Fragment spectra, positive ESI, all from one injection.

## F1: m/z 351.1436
119.0855/136[C9H11+] 145.1012/144 152.0706/416 157.1013/170[C12H13+ loss of C6H10O7] 159.0808/138[C11H11O+ loss of C7H12O6]
164.0703/146 171.1167/151[C13H15+ loss of C5H8O7] 173.0961/166[C12H13O+ loss of C6H10O6] 185.0963/149[C13H13O+ loss of C5H10O6] 199.1120/201[C14H15O+ loss of C4H8O6]
213.0905/136[C14H13O2+ loss of C4H10O5] 213.1273/168[C15H17O+ loss of C3H6O6] 217.1211/152 227.1066/193[C15H15O2+ loss of C3H8O5] 241.1219/270[C16H17O2+ loss of C2H6O5]
245.1161/212 259.1335/206[C16H19O3+ loss of C2H4O4] 269.1176/246[C17H17O3+ loss of CH6O4] 273.1151/164 287.1288/370[C17H19O4+ loss of CH2O2 + H2O]
301.1192/143 305.1405/263 315.1241/267 315.1611/149 333.0975/157
333.1375/471 333.1748/140 351.1457/999[C18H23O7+ precursor]
What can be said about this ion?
Ion formula probably C18H23O7+. It comes off at 4.3 min.

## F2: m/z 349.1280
95.0491/290[C6H7O+] 109.0648/345[C7H9O+] 119.0856/289[C9H11+] 145.1012/320 157.1012/440[C12H13+ loss of C6H8O7]
159.0806/291[C11H11O+ loss of C7H10O6] 159.1166/295[C12H15+ loss of C6H6O7] 171.1168/365[C13H15+ loss of C5H6O7] 185.0964/352[C13H13O+ loss of C5H8O6] 187.1121/327[C13H15O+ loss of C5H6O6]
199.1118/457[C14H15O+ loss of C4H6O6] 203.1066/287[C13H15O2+ loss of C5H6O5] 213.0911/288[C14H13O2+ loss of C4H8O5] 213.1273/336[C15H17O+ loss of C3H4O6] 215.1065/324[C14H15O2+ loss of C4H6O5]
217.1218/314[C14H17O2+ loss of C4H4O5] 227.1071/398[C15H15O2+ loss of C3H6O5] 241.1218/467[C16H17O2+ loss of C2H4O5] 245.1165/444[C15H17O3+ loss of C3H4O4] 259.1334/503[C16H19O3+ loss of C2H2O4]
269.1176/433[C17H17O3+ loss of CH4O4] 273.1135/305 287.1287/888[C17H19O4+ loss of CH2O3] 301.1180/310 305.1404/637
315.1243/603 319.1294/432 333.1368/999
What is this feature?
Ion formula probably C18H21O7+. It comes off at 4.4 min.

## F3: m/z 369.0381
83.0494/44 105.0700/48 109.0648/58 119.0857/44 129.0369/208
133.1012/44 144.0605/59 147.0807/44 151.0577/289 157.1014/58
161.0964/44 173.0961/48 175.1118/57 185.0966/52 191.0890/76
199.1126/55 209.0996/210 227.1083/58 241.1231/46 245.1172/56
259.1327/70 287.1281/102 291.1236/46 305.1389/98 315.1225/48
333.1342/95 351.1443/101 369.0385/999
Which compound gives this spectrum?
Low-mass fragments fit 157.1014 C12H13+, 119.0857 C9H11+, 109.0648 C7H9O+, 105.0700 C8H9+, 83.0494 C5H7O+. Formula candidates: C16H18O4PS2+ 0.13; C17H18ClO3S2+ 0.13. It comes off at 4.6 min.

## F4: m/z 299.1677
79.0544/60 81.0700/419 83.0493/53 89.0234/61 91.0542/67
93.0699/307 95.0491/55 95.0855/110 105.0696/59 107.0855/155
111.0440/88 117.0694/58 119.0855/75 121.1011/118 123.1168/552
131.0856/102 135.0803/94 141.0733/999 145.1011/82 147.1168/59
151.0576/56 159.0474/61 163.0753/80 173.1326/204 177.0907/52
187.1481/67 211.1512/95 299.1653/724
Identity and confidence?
Formula candidates: C16H27O3S+ 0.90. Assuming C16H27O3S+: peaks explained: 211.1512 C13H23S+, 187.1481 C14H19+, 177.0907 C11H13O2+, 173.1326 C13H17+, 163.0753 C10H11O2+, 159.0474 C7H11O2S+, 151.0576 C9H11S+, 147.1168 C11H15+, 141.0733 C8H13S+, 135.0803 C9H11O+, 131.0856 C10H11+, 123.1168 C9H15+, 119.0855 C9H11+, 117.0694 C9H9+, 111.0440 C6H7O2+, 107.0855 C8H11+, 105.0696 C8H9+, 95.0855 C7H11+, 95.0491 C6H7O+, 93.0699 C7H9+, 91.0542 C7H7+, 89.0234 C3H5O3+, 83.0493 C5H7O+, 81.0700 C6H9+, 79.0544 C6H7+. It comes off at 4.4 min.

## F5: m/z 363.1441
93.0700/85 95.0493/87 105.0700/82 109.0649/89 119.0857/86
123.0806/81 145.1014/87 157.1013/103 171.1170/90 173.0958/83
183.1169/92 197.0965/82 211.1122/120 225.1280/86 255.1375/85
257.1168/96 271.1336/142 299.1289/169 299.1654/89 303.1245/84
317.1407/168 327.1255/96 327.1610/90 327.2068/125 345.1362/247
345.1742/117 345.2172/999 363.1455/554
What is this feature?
Likely formula C19H22O7 ([M+H]+, ion C19H23O7+). It comes off at 4.6 min.

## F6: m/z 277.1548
105.0700/68[C8H9+ loss of C7H12N2O3] 131.0855/69[C10H11+ loss of C5H10N2O3] 133.1011/77 138.0552/64[C7H8NO2+ loss of C8H13NO] 143.0856/74[C11H11+ loss of C4H10N2O3]
145.1011/84 147.0808/63[C10H11O+ loss of C5H10N2O2] 157.0762/185[C10H9N2+ loss of C5H12O3] 157.1012/99[C12H13+ loss of C3H8N2O3] 159.1172/67[C12H15+ loss of C3H6N2O3]
161.0961/69[C11H13O+ loss of C4H8N2O2] 171.1168/95[C13H15+ loss of C2H6N2O3] 185.0963/94[C13H13O+ loss of C2H8N2O2] 187.1112/73[C13H15O+ loss of C2H6N2O2] 189.0907/78[C12H13O2+ loss of C3H8N2O]
189.1276/83[C13H17O+ loss of C2H4N2O2] 190.1229/91[C12H16NO+ loss of C3H5NO2] 203.1055/72 204.1384/65[C13H18NO+ loss of C2H3NO2] 213.1271/74
217.0980/70[C12H13N2O2+ loss of C3H8O] 217.1228/71[C14H17O2+ loss of CH4N2O] 231.1021/80[C14H15O3+ loss of CH6N2] 231.1393/96 232.1334/399[C14H18NO2+ loss of CH3NO]
259.1056/148 259.1419/188 277.1544/999[C15H21N2O3+ precursor]
Which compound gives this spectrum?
Ion formula C15H21N2O3+; adduct and structure open. This scan alone may not settle the call. It comes off at 4.4 min.

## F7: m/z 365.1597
109.0651/182[C7H9O+] 143.1181/256 145.1014/206 147.0808/169[C10H11O+] 157.1013/190[C12H13+]
171.1171/201[C13H15+ loss of C6H10O7] 173.0963/195[C12H13O+ loss of C7H12O6] 187.1116/193[C13H15O+ loss of C6H10O6] 199.1121/190[C14H15O+ loss of C5H10O6] 211.1121/182[C15H15O+ loss of C4H10O6]
213.1273/187[C15H17O+ loss of C4H8O6] 215.1070/172[C14H15O2+ loss of C5H10O5] 227.1076/223[C15H15O2+ loss of C4H10O5] 241.1226/229[C16H17O2+ loss of C3H8O5] 255.1022/199[C16H15O3+ loss of C3H10O4]
255.1383/280[C17H19O2+ loss of C2H6O5] 259.1333/224[C16H19O3+ loss of C3H6O4] 273.1133/227 283.1333/295[C18H19O3+ loss of CH6O4] 287.1290/202[C17H19O4+ loss of C2H6O3]
301.1086/278 301.1442/470[C18H21O4+ loss of CH2O2 + H2O] 319.1184/263[C17H19O6+ loss of C2H6O] 319.1559/224 329.1395/408[C19H21O5+ loss of 2 H2O]
347.1135/332 347.1521/504 365.1609/999[C19H25O7+ precursor]
What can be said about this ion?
Likely formula C19H24O7 ([M+H]+, ion C19H25O7+). It comes off at 4.6 min.

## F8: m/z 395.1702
119.0855/165[C9H11+] 171.1169/163[C13H15+] 199.1115/175[C14H15O+ loss of C6H12O7] 211.1120/168[C15H15O+ loss of C5H12O7] 215.1070/203[C14H15O2+ loss of C6H12O6]
223.1804/247 229.1208/175 241.1226/187[C16H17O2+ loss of C4H10O6] 243.1017/171[C15H15O3+ loss of C5H12O5] 243.1380/191[C16H19O2+ loss of C4H8O6]
253.1227/175[C17H17O2+ loss of C3H10O6] 257.1181/191[C16H17O3+ loss of C4H10O5] 267.1389/172[C18H19O2+ loss of C2H8O6] 271.1333/230[C17H19O3+ loss of C3H8O5] 285.1125/202[C17H17O4+ loss of C3H10O4]
285.1485/278[C18H21O3+ loss of C2H6O5] 303.1233/206[C17H19O5+ loss of C3H8O3] 313.1071/174[C18H17O5+ loss of C2H10O3] 313.1438/360[C19H21O4+ loss of CH6O4] 317.1397/193
331.1176/288[C18H19O6+ loss of C2H8O2] 331.1547/343[C19H23O5+ loss of CH2O2 + H2O] 341.1390/180[C20H21O5+ loss of 3 H2O] 349.1285/223[C18H21O7+ loss of C2H6O] 359.1500/353[C20H23O6+ loss of 2 H2O]
377.1217/205 377.1617/420 395.1692/999[C20H27O8+ precursor]
Annotation?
Likely formula C20H26O8 ([M+H]+, ion C20H27O8+). It comes off at 4.7 min.

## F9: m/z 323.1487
105.0699/166[C8H9+] 107.0856/163[C8H11+] 119.0854/167[C9H11+] 133.1014/180 145.1012/220
157.1012/206[C12H13+ loss of C5H10O6] 159.1170/170[C12H15+ loss of C5H8O6] 161.0961/196[C11H13O+ loss of C6H10O5] 171.1167/260[C13H15+ loss of C4H8O6] 175.1118/182[C12H15O+ loss of C5H8O5]
185.0962/195[C13H13O+ loss of C4H10O5] 187.1120/161[C13H15O+ loss of C4H8O5] 189.0912/265[C12H13O2+ loss of C5H10O4] 189.1264/169 199.1118/180[C14H15O+ loss of C3H8O5]
203.1065/194[C13H15O2+ loss of C4H8O4] 213.1276/180[C15H17O+ loss of C2H6O5] 217.1219/260[C14H17O2+ loss of C3H6O4] 231.1017/196[C14H15O3+ loss of C3H8O3] 231.1377/186[C15H19O2+ loss of C2H4O4]
241.1227/183[C16H17O2+ loss of CH6O4] 259.1334/356[C16H19O3+ loss of CH2O2 + H2O] 277.1081/198[C15H17O5+ loss of C2H6O] 277.1449/250 287.1284/272[C17H19O4+ loss of 2 H2O]
305.1028/211 305.1405/456 323.1489/999[C17H23O6+ precursor]
Identity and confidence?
Likely formula C17H22O6 ([M+H]+, ion C17H23O6+). It comes off at 4.7 min.

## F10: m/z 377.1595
95.0491/147[C6H7O+] 107.0856/133[C8H11+] 109.0649/110[C7H9O+] 145.1012/125 149.0965/109[C10H13O+]
157.1008/146[C12H13+] 161.0959/115[C11H13O+] 173.0964/137[C12H13O+] 189.0909/110[C12H13O2+ loss of C8H12O5] 199.1120/108[C14H15O+ loss of C6H10O6]
207.1497/141 211.1124/114[C15H15O+ loss of C5H10O6] 225.1276/130[C16H17O+ loss of C4H8O6] 227.1065/112[C15H15O2+ loss of C5H10O5] 253.1225/144[C17H17O2+ loss of C3H8O5]
267.1383/178[C18H19O2+ loss of C2H6O5] 271.1335/142[C17H19O3+ loss of C3H6O4] 285.1494/141[C18H21O3+ loss of C2H4O4] 295.1332/160[C19H19O3+ loss of CH6O4] 299.1285/110[C18H19O4+ loss of C2H6O3]
313.1075/110[C18H17O5+ loss of C2H8O2] 313.1439/277[C19H21O4+ loss of CH2O2 + H2O] 331.1180/122[C18H19O6+ loss of C2H6O] 331.1555/277 341.1390/178[C20H21O5+ loss of 2 H2O]
359.1135/165 359.1521/389 377.1609/999[C20H25O7+ precursor]
What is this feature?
Likely formula C20H24O7 ([M+H]+, ion C20H25O7+). It comes off at 4.8 min.

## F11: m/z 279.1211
105.0699/30[C8H9+ loss of C5H11NaO5] 107.0856/27[C8H11+ loss of C5H9NaO5] 109.0649/25[C7H9O+ loss of C6H11NaO4] 119.0856/30[C9H11+ loss of C4H9NaO5] 131.0856/29[C10H11+ loss of C3H9NaO5]
133.1012/24 145.1013/44 149.0964/25[C10H13O+ loss of C3H7NaO4] 159.0807/40[C11H11O+ loss of C2H9NaO4] 159.1170/34[C12H15+ loss of CH5NaO5]
161.0961/27[C11H13O+ loss of C2H7NaO4] 173.0962/48[C12H13O+ loss of CH7NaO4] 177.0907/31[C11H13O2+ loss of C2H7NaO3] 187.1115/40[C13H15O+ loss of H5NaO4] 191.1065/37[C12H15O2+ loss of CH5NaO3]
201.0905/24[C13H13O2+ loss of H7NaO3] 205.1210/32[C11H18NaO2+ loss of C2H2O3] 215.1055/48 219.0571/103 219.0997/33[C11H16NaO3+ loss of C2H4O2]
221.0785/42[C10H14NaO4+ loss of C3H6O] 233.1147/50[C12H18NaO3+ loss of CH2O2] 243.1005/26 243.1363/25 261.0769/42
261.1149/59 261.1508/31 279.1213/999[C13H20NaO5+ precursor]
Identity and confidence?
Ion formula probably C13H20NaO5+. This ion alone may not settle the call. It comes off at 4.6 min.

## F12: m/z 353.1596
119.0854/206[C9H11+] 145.1012/222 157.1012/214[C12H13+ loss of C6H12O7] 161.0964/209[C11H13O+ loss of C7H12O6] 171.1170/202[C13H15+ loss of C5H10O7]
173.0960/280[C12H13O+ loss of C6H12O6] 187.1116/245[C13H15O+ loss of C5H10O6] 201.0909/212[C13H13O2+ loss of C5H12O5] 201.1275/207[C14H17O+ loss of C4H8O6] 215.1069/279[C14H15O2+ loss of C4H10O5]
217.1228/186[C14H17O2+ loss of C4H8O5] 229.1221/316[C15H17O2+ loss of C3H8O5] 243.1013/227[C15H15O3+ loss of C3H10O4] 243.1382/312[C16H19O2+ loss of C2H6O5] 247.1330/199[C15H19O3+ loss of C3H6O4]
257.1175/189[C16H17O3+ loss of C2H8O4] 261.1125/218[C15H17O4+ loss of C3H8O3] 271.1331/387[C17H19O3+ loss of CH6O4] 275.1282/189[C16H19O4+ loss of C2H6O3] 289.1075/290[C16H17O5+ loss of C2H8O2]
289.1437/467[C17H21O4+ loss of CH2O2 + H2O] 299.1283/208[C18H19O4+ loss of 3 H2O] 307.1180/209[C16H19O6+ loss of C2H6O] 307.1549/221[C17H23O5+ loss of CH2O2] 317.1389/408[C18H21O5+ loss of 2 H2O]
335.1112/378 335.1505/520 353.1587/999[C18H25O7+ precursor]
Which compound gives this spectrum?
Likely formula C18H24O7 ([M+H]+, ion C18H25O7+). It comes off at 4.8 min.
Chance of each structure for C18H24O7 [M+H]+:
CC(O)C1OC(=O)CC2C1CC1OC(=O)C3(C)C(O)C4OC4C2(C)C13 (in silico): 11%
C=C(C)C1C2OC(=O)C1C1(O)C3OC3C3(CCC(C)(O)O3)C1(C)C2O: 5%
CC1C(=O)OC2CC34C5CC(C(C)(C)C)C3C(O)OC4(C(=O)O5)C21O: 5%
CC1C2OC3=C(C(=O)OC3(C)O)C(=O)C1(C)C1CCCCC1(O)C2O: 3%
CC(O)C1OC(=O)CC2C3(C)C(O)CCC4(C)C(=O)OC(C43)C3OC132 (in silico): 3%
other: 73%

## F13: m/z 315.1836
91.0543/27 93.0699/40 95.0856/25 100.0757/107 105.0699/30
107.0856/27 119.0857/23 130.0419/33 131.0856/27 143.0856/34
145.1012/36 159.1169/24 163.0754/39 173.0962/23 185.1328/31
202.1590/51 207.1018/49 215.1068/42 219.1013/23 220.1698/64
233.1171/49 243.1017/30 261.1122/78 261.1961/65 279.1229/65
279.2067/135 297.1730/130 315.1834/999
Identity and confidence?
Mass differences fit H2O to 297.1730, HCl to 279.2067. Low-mass fragments fit 159.1169 C12H15+, 143.0856 C11H11+, 131.0856 C10H11+, 119.0857 C9H11+, 107.0856 C8H11+, 105.0699 C8H9+, 100.0757 C5H10NO+, 95.0856 C7H11+, 93.0699 C7H9+, 91.0543 C7H7+. Often a marker: 91.0543 (benzyl or tropylium); isomers are possible. Formula candidates: C16H28ClN2O2+ 0.13. It comes off at 4.3 min.

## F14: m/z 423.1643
83.0492/245[C5H7O+] 95.0491/239[C6H7O+] 105.0698/248[C8H9+] 109.0649/298[C7H9O+] 119.0858/226[C9H11+]
121.0651/221[C8H9O+] 135.0802/232[C9H11O+] 173.0960/239[C12H13O+] 189.0911/210[C12H13O2+] 199.1117/220[C14H15O+]
215.1069/233[C14H15O2+] 239.1073/218[C16H15O2+ loss of C5H12O7] 253.1234/258[C17H17O2+ loss of C4H10O7] 281.1173/225[C18H17O3+ loss of C3H10O6] 285.1489/228[C18H21O3+ loss of C3H6O6]
295.1335/265[C19H19O3+ loss of C2H8O6] 299.1282/325[C18H19O4+ loss of C3H8O5] 313.1442/346[C19H21O4+ loss of C2H6O5] 323.1280/256[C20H19O4+ loss of CH8O5] 341.1389/408[C20H21O5+ loss of CH6O4]
345.1356/220 359.1070/258 359.1498/500[C20H23O6+ loss of CH2O2 + H2O] 369.1331/257[C21H21O6+ loss of 3 H2O] 377.1641/304
387.1439/374[C21H23O7+ loss of 2 H2O] 405.1566/656 423.1641/999[C21H27O9+ precursor]
Identity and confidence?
Ion formula probably C21H27O9+. It comes off at 4.5 min.

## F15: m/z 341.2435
81.0700/118[C6H9+] 84.0810/77[C5H10N+] 85.0649/144[C5H9O+] 88.0758/150[C4H10NO+] 107.0856/73[C8H11+]
109.0649/161[C7H9O+] 112.0757/120[C6H10NO+] 114.0914/449[C6H12NO+] 127.0754/197[C7H11O2+] 130.0864/185[C6H12NO2+]
145.1012/74 147.1128/999[C6H15N2O2+ loss of C12H18O2] 203.1065/80 215.1756/272[C11H23N2O2+ loss of C7H10O2] 217.0866/88
217.1220/76 231.1019/107 249.1115/74 259.0967/85 259.1330/98
273.1811/559[C13H25N2O4+ loss of C5H8] 277.1070/126 277.1433/77 305.1022/108 305.1383/100
323.1128/113 323.1487/84 341.2442/302[C18H33N2O4+ precursor]
What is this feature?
Ion formula probably C18H33N2O4+. It comes off at 4.4 min.

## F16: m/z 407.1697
95.0494/172[C6H7O+] 105.0699/141[C8H9+] 107.0857/143[C8H11+] 109.0649/173[C7H9O+] 135.0806/168[C9H11O+]
159.0808/139[C11H11O+] 171.1164/137[C13H15+] 211.1120/155[C15H15O+ loss of C6H12O7] 223.1128/135[C16H15O+ loss of C5H12O7] 227.1071/143[C15H15O2+ loss of C6H12O6]
255.1020/146[C16H15O3+ loss of C5H12O5] 255.1381/154[C17H19O2+ loss of C4H8O6] 269.1181/181[C17H17O3+ loss of C4H10O5] 279.1382/137[C19H19O2+ loss of C2H8O6] 283.1337/206[C18H19O3+ loss of C3H8O5]
297.1122/169[C18H17O4+ loss of C3H10O4] 297.1490/202[C19H21O3+ loss of C2H6O5] 301.1440/141[C18H21O4+ loss of C3H6O4] 315.1237/160[C18H19O5+ loss of C3H8O3] 325.1439/255[C20H21O4+ loss of CH6O4]
343.1176/217[C19H19O6+ loss of C2H8O2] 343.1549/269[C20H23O5+ loss of CH2O2 + H2O] 361.1267/168 361.1676/202 371.1504/217[C21H23O6+ loss of 2 H2O]
389.1158/248 389.1668/360 407.1718/999[C21H27O8+ precursor]
Best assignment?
Likely formula C21H26O8 ([M+H]+, ion C21H27O8+). It comes off at 4.6 min.

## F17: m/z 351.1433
145.1013/152 157.1012/195[C12H13+ loss of C6H10O7] 159.1167/159[C12H15+ loss of C6H8O7] 171.1169/193[C13H15+ loss of C5H8O7] 173.0961/179[C12H13O+ loss of C6H10O6]
187.1117/168[C13H15O+ loss of C5H8O6] 189.0912/153[C12H13O2+ loss of C6H10O5] 199.1116/208[C14H15O+ loss of C4H8O6] 201.0915/146[C13H13O2+ loss of C5H10O5] 201.1276/144[C14H17O+ loss of C4H6O6]
203.1062/156[C13H15O2+ loss of C5H8O5] 213.1275/167[C15H17O+ loss of C3H6O6] 217.1222/150[C14H17O2+ loss of C4H6O5] 227.1070/166[C15H15O2+ loss of C3H8O5] 241.1220/248[C16H17O2+ loss of C2H6O5]
243.1382/162[C16H19O2+ loss of C2H4O5] 245.1171/191[C15H17O3+ loss of C3H6O4] 259.1333/238[C16H19O3+ loss of C2H4O4] 269.1177/225[C17H17O3+ loss of CH6O4] 273.1131/167[C16H17O4+ loss of C2H6O3]
287.1284/422[C17H19O4+ loss of CH2O2 + H2O] 287.1645/167 305.1391/309[C17H21O5+ loss of CH2O2] 315.1232/244[C18H19O5+ loss of 2 H2O] 315.1600/195
333.1350/455 333.1721/147 351.1431/999[C18H23O7+ precursor]
Which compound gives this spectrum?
Ion formula probably C18H23O7+. It comes off at 4.8 min.

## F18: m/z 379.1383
95.0492/130[C6H7O+] 109.0650/174[C7H9O+] 161.0963/133[C11H13O+] 171.1174/139[C13H15+] 173.0961/139[C12H13O+]
183.1170/129[C14H15+ loss of C5H8O8] 199.1119/136[C14H15O+ loss of C5H8O7] 225.1279/148[C16H17O+ loss of C3H6O7] 227.1065/190[C15H15O2+ loss of C4H8O6] 241.1223/161[C16H17O2+ loss of C3H6O6]
245.1176/134[C15H17O3+ loss of C4H6O5] 255.1013/138[C16H15O3+ loss of C3H8O5] 269.1177/218[C17H17O3+ loss of C2H6O5] 269.1520/136 271.1334/134[C17H19O3+ loss of C2H4O5]
273.1130/188[C16H17O4+ loss of C3H6O4] 287.1287/245[C17H19O4+ loss of C2H4O4] 297.1126/185[C18H17O4+ loss of CH6O4] 297.1488/195 301.1090/129
315.1241/324 315.1607/194 333.1345/283[C18H21O6+ loss of CH2O2] 343.1182/229[C19H19O6+ loss of 2 H2O] 343.1553/213
361.1313/359 361.1703/289 379.1383/999[C19H23O8+ precursor]
What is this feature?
Ion formula C19H23O8+; adduct and structure open. It comes off at 4.4 min.

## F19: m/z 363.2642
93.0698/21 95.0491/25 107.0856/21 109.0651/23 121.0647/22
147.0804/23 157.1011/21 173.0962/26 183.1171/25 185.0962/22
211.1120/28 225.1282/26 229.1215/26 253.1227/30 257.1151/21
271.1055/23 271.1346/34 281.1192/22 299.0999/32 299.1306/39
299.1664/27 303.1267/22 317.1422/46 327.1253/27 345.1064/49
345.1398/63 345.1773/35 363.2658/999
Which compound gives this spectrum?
Likely calcium adduct ion: CaC15H39N4O3+. It comes off at 4.3 min.

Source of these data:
Source given for the study: environmental samples
Mass spectrometer: Q Exactive
Material: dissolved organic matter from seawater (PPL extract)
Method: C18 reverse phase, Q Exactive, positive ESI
Extract: solid phase extraction (PPL), methanol
Study: Lab ETNP 2017 and 2018
Tags: DOM, marine metabolomes
Accession: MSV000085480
